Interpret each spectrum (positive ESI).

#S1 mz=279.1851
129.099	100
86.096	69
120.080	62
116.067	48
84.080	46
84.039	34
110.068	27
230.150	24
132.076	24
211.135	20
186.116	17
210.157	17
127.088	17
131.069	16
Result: Ion formula probably C19H23N2+. Much of the strong signal is not assigned to this ion. Elutes at 2.2 min.

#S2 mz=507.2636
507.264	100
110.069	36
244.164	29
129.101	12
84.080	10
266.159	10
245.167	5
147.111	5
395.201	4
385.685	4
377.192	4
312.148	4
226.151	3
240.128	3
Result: Low-mass fragments fit 84.080 C5H10N+. Elutes at 2.2 min.

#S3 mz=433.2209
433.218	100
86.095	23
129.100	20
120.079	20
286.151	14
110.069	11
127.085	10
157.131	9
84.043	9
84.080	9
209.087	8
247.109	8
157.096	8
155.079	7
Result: Main product ions: 120.079 C8H10N+, 84.080 C5H10N+, 84.043 C4H6NO+. Ion formula probably C20H29N6O5+. (p = 0.58). Elutes at 2.2 min.

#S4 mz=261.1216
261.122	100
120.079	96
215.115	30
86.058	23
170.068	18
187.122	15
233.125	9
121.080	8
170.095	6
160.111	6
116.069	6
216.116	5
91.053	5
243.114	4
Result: Likely cyclo(-L-Phe-D-6-Hyp), O=C1C(Cc2ccccc2)N=C(O)C2(O)CCCN12 or a close isomer (C14H16N2O3, [M+H]+). Likely class: Carboxylic acids and derivatives. (p = 0.73). Elutes at 2.3 min.
Ranked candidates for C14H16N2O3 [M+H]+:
  cyclo(Phe-4-Hyp), O=C1C(Cc2ccccc2)N=C(O)C2CC(O)CN12 30%
  cyclo(-L-Phe-D-6-Hyp), O=C1C(Cc2ccccc2)N=C(O)C2(O)CCCN12 22%
  O=C1NC(Cc2ccccc2)C(=O)N2CCC(O)C12 8%
  3S-hydroxylcyclo(S-Pro-S-Phe), O=C1NC(Cc2ccccc2)C(=O)N2C(O)CCC12 6%
  other 34%

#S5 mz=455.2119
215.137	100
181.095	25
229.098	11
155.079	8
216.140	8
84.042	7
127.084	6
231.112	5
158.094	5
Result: Assigned ions: 231.112 C13H15N2O2+, 229.098 C13H13N2O2+, 215.137 C10H19N2O3+. Ion formula probably C20H31N4O8+. (p = 0.89). Elutes at 2.2 min.

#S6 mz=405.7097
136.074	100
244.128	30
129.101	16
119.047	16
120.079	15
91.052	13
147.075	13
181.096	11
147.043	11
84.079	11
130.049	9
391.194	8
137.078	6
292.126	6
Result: Low-mass fragments fit 147.075 C5H11N2O3+, 84.079 C5H10N+. Elutes at 2.2 min.

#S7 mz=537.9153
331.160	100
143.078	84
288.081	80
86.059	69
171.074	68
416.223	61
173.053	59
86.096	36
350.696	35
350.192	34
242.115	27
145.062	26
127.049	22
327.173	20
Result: Low-mass fragments fit 86.096 C5H12N+, 86.059 C4H8NO+. Elutes at 2.1 min.

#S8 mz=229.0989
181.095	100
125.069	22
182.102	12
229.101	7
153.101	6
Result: Likely formula C10H16N2O2S ([M+H]+, ion C10H17N2O2S+). Likely class: Carboxylic acids and derivatives. A better scan would help confirm this. (p = 0.91). Elutes at 2.1 min.
Ranked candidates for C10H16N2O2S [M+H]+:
  cyclo(methionylpropyl), CSCCC1NC(=O)C2CCCN2C1=O 20%
  other 80%

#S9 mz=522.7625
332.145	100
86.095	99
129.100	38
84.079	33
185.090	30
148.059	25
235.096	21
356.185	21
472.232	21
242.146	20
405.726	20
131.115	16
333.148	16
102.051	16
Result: Low-mass fragments fit 86.095 C5H12N+. Elutes at 2.1 min.

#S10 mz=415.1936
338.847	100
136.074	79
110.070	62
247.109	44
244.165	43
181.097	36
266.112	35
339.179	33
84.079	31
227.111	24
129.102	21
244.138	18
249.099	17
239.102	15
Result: Low-mass fragments fit 84.079 C5H10N+. Elutes at 2.2 min.

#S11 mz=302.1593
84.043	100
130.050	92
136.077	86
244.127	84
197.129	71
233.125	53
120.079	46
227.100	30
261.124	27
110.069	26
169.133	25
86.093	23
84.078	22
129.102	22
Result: Low-mass fragments fit 136.077 C8H10NO+, 130.050 C5H8NO3+. Elutes at 2.3 min.

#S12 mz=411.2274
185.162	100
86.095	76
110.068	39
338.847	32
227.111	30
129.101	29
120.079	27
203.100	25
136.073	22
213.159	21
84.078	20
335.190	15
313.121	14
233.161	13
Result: Low-mass fragments fit 86.095 C5H12N+. Elutes at 2.2 min.

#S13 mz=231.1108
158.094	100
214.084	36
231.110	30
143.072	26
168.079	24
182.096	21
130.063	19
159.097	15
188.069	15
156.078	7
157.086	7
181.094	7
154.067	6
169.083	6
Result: The ion is C13H15N2O2+. A better scan would help confirm this. Much of the strong signal is not assigned to this ion. Elutes at 2.2 min.

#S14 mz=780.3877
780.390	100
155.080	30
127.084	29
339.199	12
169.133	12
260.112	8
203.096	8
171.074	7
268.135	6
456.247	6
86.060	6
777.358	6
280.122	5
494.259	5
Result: Likely formula C34H53N9O12 ([M+H]+, ion C34H54N9O12+). A better scan would help confirm this. (p = 0.85). Elutes at 2.1 min.

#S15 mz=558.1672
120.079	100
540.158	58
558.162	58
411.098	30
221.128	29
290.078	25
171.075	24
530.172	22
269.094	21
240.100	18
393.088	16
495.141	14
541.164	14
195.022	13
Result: Tentative formulas, best first: C26H28N3O11+ (score 0.08, explains 100%). Neutral losses: H2O to 540.158, CO to 530.172. Elutes at 2.1 min.

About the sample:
Organism listed for the study: Homo sapiens
Acquired on: maXis
Setting: anaerobic
Medium: brain heart infusion broth
Method: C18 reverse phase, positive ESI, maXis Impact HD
Extract: SPE, 100% methanol elution
Strain: Bifidobacterium breve HPH0326
Material: culture supernatant
Data set: HMP cultures full set
